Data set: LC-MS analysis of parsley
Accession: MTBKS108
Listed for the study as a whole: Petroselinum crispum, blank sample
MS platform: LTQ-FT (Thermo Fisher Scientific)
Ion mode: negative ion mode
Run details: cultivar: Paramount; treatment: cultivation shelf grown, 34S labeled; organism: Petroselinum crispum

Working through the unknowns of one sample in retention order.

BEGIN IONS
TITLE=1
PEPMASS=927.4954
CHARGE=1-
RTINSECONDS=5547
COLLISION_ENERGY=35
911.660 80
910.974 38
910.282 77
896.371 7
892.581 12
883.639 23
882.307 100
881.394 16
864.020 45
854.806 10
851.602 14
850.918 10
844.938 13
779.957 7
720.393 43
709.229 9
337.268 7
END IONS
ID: Tentative composition C47H75O18-. A better scan would help confirm this. Much of the strong signal is not assigned to this ion.

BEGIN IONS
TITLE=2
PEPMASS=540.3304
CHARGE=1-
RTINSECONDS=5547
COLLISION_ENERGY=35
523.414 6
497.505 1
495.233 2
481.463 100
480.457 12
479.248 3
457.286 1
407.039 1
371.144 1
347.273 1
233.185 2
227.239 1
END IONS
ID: Tentative composition C25H51NO9P-. Much of the strong signal is not assigned to this ion.

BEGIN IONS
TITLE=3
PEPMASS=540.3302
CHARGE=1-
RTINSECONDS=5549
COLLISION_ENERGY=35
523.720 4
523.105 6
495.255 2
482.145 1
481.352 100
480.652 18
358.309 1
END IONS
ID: Tentative composition C25H51NO9P-. Much of the strong signal is not assigned to this ion.

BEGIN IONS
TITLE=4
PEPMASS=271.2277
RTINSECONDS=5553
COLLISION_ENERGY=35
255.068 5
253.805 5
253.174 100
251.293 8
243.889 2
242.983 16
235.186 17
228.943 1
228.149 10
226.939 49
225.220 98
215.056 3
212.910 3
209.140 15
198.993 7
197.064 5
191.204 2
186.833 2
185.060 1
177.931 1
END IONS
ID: Tentative composition C16H31O3-. Much of the strong signal is not assigned to this ion.

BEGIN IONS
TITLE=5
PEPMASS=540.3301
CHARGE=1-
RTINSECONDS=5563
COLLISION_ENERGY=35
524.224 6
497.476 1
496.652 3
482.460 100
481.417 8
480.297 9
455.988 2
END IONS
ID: Tentative composition C25H51NO9P-. A better scan would help confirm this. Much of the strong signal is not assigned to this ion.

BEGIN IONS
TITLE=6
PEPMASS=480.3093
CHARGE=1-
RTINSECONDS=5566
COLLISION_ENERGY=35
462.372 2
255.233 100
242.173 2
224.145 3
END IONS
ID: Tentative composition C23H47NO7P-. Class: Glycerophospholipids. Confidence 0.72.
Structure candidates for C23H48NO7P [M-H]-, most likely first: CCCCCCCCCCCCCCCC(=O)OCC(O)COP(=O)(O)OCCN(C)C (16%) | CCCCCCCCCCCCCCCC(=O)OC(COCC)COP(=O)(O)OCCN (6%) | 1-(2-methoxy-6Z-heptadecenyl)-glycero-3-phosphoethanolamine, CCCCCCCCCCC=CCCCC(COCC(O)COP(=O)(O)OCCN)OC (3%) | none of these (75%)
Fragment ions: 255.233: C16H31O2-

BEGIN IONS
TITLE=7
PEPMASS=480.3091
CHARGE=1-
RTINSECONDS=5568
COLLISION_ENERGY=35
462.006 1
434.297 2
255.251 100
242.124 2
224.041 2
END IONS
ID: Tentative composition C23H47NO7P-. Much of the strong signal is not assigned to this ion.

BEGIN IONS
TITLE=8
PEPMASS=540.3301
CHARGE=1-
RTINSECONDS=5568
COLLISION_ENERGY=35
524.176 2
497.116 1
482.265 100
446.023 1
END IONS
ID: Tentative composition C25H51NO9P-. Confidence 0.89.

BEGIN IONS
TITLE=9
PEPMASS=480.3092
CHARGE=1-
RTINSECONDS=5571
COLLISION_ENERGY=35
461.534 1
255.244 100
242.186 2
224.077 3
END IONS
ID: Tentative composition C23H47NO7P-. A better scan would help confirm this. Much of the strong signal is not assigned to this ion.

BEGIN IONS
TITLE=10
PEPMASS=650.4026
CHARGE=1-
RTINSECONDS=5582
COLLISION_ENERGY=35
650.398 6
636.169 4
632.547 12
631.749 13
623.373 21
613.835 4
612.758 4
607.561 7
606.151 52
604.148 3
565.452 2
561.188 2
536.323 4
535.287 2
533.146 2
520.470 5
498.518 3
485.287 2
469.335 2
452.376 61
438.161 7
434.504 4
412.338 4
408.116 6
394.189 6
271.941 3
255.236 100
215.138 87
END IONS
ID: Tentative composition C32H61NO10P-. Much of the strong signal is not assigned to this ion.

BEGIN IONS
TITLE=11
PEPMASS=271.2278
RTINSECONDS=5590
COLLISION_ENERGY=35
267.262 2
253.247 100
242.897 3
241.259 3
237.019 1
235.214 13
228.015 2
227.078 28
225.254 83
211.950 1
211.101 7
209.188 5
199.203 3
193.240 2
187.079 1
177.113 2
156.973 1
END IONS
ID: Tentative composition C16H31O3-. Much of the strong signal is not assigned to this ion.

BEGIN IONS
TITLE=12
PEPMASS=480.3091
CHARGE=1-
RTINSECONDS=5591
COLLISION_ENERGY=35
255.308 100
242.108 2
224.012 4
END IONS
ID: Tentative composition C23H47NO7P-.

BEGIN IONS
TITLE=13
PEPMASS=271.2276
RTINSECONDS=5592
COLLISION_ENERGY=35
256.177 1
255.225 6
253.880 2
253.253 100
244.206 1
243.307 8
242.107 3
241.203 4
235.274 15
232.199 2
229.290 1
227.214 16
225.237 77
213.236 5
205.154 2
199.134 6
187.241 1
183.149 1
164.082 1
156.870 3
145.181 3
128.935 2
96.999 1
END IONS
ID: Tentative composition C16H31O3-. Much of the strong signal is not assigned to this ion.

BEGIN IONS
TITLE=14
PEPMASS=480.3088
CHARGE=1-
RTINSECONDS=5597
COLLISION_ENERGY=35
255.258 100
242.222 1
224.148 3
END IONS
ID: Tentative composition C23H47NO7P-. Confidence 0.61.

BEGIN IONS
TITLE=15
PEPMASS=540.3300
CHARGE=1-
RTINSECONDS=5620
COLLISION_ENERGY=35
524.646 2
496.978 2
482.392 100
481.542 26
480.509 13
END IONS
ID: Tentative composition C25H51NO9P-. Much of the strong signal is not assigned to this ion.

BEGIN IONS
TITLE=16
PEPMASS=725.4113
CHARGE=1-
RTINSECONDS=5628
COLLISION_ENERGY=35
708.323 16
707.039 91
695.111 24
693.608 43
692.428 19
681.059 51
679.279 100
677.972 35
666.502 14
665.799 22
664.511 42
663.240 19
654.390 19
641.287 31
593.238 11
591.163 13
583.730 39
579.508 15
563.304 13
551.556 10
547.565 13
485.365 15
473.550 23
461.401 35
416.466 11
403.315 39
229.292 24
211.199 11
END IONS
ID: Tentative composition C38H61O13-. Much of the strong signal is not assigned to this ion.

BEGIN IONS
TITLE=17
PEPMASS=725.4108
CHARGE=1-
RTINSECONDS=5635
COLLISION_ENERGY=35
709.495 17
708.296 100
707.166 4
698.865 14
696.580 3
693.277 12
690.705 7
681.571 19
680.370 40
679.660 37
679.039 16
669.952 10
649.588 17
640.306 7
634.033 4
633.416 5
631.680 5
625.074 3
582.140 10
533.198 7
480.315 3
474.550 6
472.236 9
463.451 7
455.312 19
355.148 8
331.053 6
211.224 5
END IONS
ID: Tentative composition C38H61O13-. Much of the strong signal is not assigned to this ion.

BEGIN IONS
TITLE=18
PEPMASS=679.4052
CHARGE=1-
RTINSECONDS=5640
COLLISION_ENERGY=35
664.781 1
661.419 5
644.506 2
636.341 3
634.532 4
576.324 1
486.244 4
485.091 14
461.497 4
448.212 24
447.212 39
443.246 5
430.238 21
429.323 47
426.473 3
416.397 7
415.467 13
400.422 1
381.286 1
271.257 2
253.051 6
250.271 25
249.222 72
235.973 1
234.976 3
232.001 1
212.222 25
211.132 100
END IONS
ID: Tentative composition C37H59O11-.

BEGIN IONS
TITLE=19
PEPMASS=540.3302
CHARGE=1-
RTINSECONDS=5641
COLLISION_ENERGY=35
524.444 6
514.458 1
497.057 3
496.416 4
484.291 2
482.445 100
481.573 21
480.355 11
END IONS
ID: Tentative composition C25H51NO9P-. A better scan would help confirm this. Much of the strong signal is not assigned to this ion.
